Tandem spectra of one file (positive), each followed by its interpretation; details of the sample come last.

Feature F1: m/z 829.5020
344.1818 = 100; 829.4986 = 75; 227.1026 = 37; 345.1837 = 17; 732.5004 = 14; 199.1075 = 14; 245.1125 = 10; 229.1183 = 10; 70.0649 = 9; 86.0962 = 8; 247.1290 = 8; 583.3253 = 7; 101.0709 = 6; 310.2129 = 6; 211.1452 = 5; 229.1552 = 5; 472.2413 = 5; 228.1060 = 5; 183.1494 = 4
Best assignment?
Fragments with one fitting formula: 101.0709 C4H9N2O+, 86.0962 C5H12N+, 70.0649 C4H8N+. No confident formula. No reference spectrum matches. Retention time: 8.2 min.

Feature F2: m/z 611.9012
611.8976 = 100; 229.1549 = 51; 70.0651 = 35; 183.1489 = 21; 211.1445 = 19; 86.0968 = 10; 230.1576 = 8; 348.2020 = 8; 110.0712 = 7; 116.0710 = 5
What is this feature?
Fragments with one fitting formula: 116.0710 C5H10NO2+, 86.0968 C5H12N+, 70.0651 C4H8N+. No confident formula. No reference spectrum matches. Retention time: 7.6 min.

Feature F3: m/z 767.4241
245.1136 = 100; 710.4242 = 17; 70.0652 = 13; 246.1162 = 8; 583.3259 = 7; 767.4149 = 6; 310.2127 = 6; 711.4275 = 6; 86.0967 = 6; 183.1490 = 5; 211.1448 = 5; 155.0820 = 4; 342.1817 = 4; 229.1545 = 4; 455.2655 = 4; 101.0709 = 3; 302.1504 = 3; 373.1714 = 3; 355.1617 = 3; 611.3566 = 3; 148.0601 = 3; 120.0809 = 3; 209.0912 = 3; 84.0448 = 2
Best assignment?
Fragments with one fitting formula: 86.0967 C5H12N+, 70.0652 C4H8N+. No confident formula. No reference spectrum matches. Retention time: 7.6 min.

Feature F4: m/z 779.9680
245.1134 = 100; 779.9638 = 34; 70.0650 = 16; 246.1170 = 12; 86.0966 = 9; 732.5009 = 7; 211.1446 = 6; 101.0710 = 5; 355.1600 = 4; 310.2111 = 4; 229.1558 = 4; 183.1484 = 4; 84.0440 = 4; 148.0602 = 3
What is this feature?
Fragments with one fitting formula: 86.0966 C5H12N+, 70.0650 C4H8N+. No confident formula. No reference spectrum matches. Retention time: 7.9 min.

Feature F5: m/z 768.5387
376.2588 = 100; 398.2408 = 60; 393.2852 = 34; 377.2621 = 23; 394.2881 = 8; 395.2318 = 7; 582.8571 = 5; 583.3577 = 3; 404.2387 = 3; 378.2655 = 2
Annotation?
Tentatively CC(C)(C)C(=O)Nc1cc(NC(=O)C(C)(C)C)cc(NC(=O)C(C)(C)C)c1 (C21H33N3O3, [2M+NH4]+). Another ion of the same compound would help confirm this. (p = 0.62). Retention time: 9.0 min.

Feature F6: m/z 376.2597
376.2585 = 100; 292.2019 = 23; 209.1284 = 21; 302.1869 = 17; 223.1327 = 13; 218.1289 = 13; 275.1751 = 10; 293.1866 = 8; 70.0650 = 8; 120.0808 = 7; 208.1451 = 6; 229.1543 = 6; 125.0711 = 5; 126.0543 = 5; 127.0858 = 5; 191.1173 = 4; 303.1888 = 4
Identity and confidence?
Tentatively CC(C)(C)C(=O)Nc1cc(NC(=O)C(C)(C)C)cc(NC(=O)C(C)(C)C)c1 (C21H33N3O3, [M+H]+). Likely class: Benzene and substituted derivatives. (p = 0.68). Retention time: 8.9 min.
Structure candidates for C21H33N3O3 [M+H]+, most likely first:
  68% CC(C)(C)C(=O)Nc1cc(NC(=O)C(C)(C)C)cc(NC(=O)C(C)(C)C)c1
  32% other

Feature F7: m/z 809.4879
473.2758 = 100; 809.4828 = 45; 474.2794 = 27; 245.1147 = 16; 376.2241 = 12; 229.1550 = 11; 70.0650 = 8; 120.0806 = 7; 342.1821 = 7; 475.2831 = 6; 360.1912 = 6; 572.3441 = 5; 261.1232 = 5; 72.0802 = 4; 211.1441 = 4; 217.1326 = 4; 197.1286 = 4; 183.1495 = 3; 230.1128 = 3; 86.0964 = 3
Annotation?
Fragments with one fitting formula: 70.0650 C4H8N+. No confident formula. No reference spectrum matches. Retention time: 7.6 min.

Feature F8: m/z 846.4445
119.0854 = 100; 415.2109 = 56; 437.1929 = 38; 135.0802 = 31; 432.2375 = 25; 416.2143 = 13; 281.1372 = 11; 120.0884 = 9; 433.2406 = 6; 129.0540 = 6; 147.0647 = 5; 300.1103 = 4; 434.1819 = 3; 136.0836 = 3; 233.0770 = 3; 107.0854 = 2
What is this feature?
Ion formula probably C48H64NO12+. Another ion of the same compound would help confirm this. (p = 0.65). Retention time: 9.6 min.

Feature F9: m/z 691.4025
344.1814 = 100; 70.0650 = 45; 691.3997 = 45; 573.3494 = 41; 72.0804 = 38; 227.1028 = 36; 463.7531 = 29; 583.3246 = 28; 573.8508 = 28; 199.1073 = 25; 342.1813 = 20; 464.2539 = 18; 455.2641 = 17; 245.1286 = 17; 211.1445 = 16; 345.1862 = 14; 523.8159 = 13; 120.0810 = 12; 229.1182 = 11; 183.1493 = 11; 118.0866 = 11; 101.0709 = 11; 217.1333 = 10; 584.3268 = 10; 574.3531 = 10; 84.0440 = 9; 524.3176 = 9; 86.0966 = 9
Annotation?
Fragments with one fitting formula: 118.0866 C5H12NO2+, 101.0709 C4H9N2O+, 84.0440 C4H6NO+, 72.0804 C4H10N+, 70.0650 C4H8N+. No confident formula. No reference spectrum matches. Retention time: 7.5 min.

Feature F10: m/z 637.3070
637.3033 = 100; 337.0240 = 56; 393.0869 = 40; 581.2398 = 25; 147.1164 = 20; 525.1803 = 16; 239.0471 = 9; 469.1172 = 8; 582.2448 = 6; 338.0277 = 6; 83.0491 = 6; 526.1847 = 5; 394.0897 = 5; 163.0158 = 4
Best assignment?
Ion formula probably C33H51O8P2+. (p = 0.58). Retention time: 15.3 min.
Structure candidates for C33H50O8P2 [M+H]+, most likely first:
  47% CC(C)(C)c1ccc(OP2(=O)OCC3(CO2)COP(=O)(Oc2ccc(C(C)(C)C)cc2C(C)(C)C)OC3)c(C(C)(C)C)c1
  53% other

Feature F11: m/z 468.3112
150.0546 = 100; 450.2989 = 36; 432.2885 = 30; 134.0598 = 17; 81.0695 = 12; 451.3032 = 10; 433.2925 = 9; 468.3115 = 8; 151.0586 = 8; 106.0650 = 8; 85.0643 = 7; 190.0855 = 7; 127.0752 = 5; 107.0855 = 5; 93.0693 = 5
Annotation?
Mass differences fit H2O to 450.2989, 2 H2O to 432.2885. Ion C29H42NO4+, likely [M+H]+ of C29H41NO4; structure open. Likely class: Prenol lipids. (p = 0.90). Retention time: 12.8 min.
Structure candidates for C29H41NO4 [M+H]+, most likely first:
  48% Xanthomonic acid, CC(=CCCC(C)=CCc1cc(C(=O)O)ccc1N)CCC=C(C)CCC=C(C)CCC(=O)O
  52% other

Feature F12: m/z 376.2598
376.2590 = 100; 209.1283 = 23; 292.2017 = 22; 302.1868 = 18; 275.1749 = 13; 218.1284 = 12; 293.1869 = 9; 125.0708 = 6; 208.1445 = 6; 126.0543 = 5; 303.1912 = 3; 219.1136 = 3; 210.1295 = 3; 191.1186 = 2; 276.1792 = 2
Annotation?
Likely CC(C)(C)C(=O)Nc1cc(NC(=O)C(C)(C)C)cc(NC(=O)C(C)(C)C)c1 (C21H33N3O3, [M+H]+). (p = 0.71). Retention time: 9.2 min.
Structure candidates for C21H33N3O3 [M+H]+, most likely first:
  71% CC(C)(C)C(=O)Nc1cc(NC(=O)C(C)(C)C)cc(NC(=O)C(C)(C)C)c1
  29% other

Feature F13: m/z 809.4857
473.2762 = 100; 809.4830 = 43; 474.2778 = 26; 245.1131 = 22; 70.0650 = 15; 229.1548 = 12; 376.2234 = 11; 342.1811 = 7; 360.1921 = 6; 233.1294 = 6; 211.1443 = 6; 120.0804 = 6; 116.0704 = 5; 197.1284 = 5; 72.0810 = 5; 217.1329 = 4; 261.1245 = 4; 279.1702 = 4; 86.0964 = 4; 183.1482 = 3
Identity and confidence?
Fragments with one fitting formula: 116.0704 C5H10NO2+, 70.0650 C4H8N+. No confident formula. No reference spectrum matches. Retention time: 7.6 min.

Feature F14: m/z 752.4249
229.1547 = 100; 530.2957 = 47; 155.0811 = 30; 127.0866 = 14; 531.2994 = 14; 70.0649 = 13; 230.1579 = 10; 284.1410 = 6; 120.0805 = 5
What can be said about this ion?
Fragments with one fitting formula: 70.0649 C4H8N+. No confident formula. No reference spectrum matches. Retention time: 8.9 min.

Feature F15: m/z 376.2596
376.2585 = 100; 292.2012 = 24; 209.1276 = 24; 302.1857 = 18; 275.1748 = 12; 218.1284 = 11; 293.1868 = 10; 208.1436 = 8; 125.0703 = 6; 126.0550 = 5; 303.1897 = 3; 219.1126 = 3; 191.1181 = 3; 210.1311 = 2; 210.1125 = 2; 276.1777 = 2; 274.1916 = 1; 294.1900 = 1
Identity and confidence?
Peaks explained: 302.1857 C17H24N3O2+, 292.2012 C16H26N3O2+, 209.1276 C11H17N2O2+. Likely CC(C)(C)C(=O)Nc1cc(NC(=O)C(C)(C)C)cc(NC(=O)C(C)(C)C)c1 (C21H33N3O3, [M+H]+). Likely class: Benzene and substituted derivatives. (p = 0.71). Retention time: 9.2 min.
Structure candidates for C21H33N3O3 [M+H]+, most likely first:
  71% CC(C)(C)C(=O)Nc1cc(NC(=O)C(C)(C)C)cc(NC(=O)C(C)(C)C)c1
  29% other

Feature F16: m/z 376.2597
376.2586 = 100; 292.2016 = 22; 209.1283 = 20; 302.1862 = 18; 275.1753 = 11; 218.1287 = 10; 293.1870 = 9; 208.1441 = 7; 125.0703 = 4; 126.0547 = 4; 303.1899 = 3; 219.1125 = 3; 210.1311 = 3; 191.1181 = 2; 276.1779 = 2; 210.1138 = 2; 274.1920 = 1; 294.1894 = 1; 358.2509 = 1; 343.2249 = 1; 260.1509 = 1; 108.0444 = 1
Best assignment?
Likely CC(C)(C)C(=O)Nc1cc(NC(=O)C(C)(C)C)cc(NC(=O)C(C)(C)C)c1 (C21H33N3O3, [M+H]+). Likely class: Benzene and substituted derivatives. (p = 0.71). Retention time: 9.2 min.
Structure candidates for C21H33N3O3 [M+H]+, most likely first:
  71% CC(C)(C)C(=O)Nc1cc(NC(=O)C(C)(C)C)cc(NC(=O)C(C)(C)C)c1
  29% other

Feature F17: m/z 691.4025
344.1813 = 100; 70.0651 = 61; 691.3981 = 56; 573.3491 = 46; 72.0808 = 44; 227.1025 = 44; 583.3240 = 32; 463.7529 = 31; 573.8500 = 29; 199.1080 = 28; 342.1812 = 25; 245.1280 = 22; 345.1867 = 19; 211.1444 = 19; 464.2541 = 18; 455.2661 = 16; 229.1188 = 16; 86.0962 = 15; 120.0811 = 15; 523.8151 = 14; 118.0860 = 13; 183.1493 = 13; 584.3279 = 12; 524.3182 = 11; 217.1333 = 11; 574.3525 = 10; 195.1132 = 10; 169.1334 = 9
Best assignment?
Fragments with one fitting formula: 118.0860 C5H12NO2+, 86.0962 C5H12N+, 72.0808 C4H10N+, 70.0651 C4H8N+. No confident formula. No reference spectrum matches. Retention time: 7.6 min.

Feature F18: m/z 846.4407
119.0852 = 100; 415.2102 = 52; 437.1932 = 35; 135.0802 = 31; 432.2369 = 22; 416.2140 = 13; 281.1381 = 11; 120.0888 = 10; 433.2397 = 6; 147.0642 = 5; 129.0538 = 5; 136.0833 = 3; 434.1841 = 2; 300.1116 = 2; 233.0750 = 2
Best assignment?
Ion formula probably C48H64NO12+. Another ion of the same compound would help confirm this. (p = 0.73). Retention time: 9.7 min.

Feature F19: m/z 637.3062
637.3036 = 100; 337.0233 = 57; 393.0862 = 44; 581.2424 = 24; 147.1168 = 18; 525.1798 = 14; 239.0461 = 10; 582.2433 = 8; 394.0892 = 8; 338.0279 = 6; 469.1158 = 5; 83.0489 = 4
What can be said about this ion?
Mass differences fit C4H8 to 581.2424. Main product ions: 581.2424 C29H43O8P2+, 393.0862 C15H23O8P2+, 147.1168 C11H15+. Ion formula probably C33H51O8P2+. (p = 0.58). Retention time: 15.4 min.
Structure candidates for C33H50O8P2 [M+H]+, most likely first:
  47% CC(C)(C)c1ccc(OP2(=O)OCC3(CO2)COP(=O)(Oc2ccc(C(C)(C)C)cc2C(C)(C)C)OC3)c(C(C)(C)C)c1
  53% other

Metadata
Source: Burkholderia
Instrument: impact
Preparation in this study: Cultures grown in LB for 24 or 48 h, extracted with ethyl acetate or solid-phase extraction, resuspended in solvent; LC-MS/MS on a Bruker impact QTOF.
This injection: extract: solid-phase extraction; strain: Burkholderia multivorans CF-2; time: 48 h; medium: LB
Dataset: Burkholderia trimethoprim LB
MassIVE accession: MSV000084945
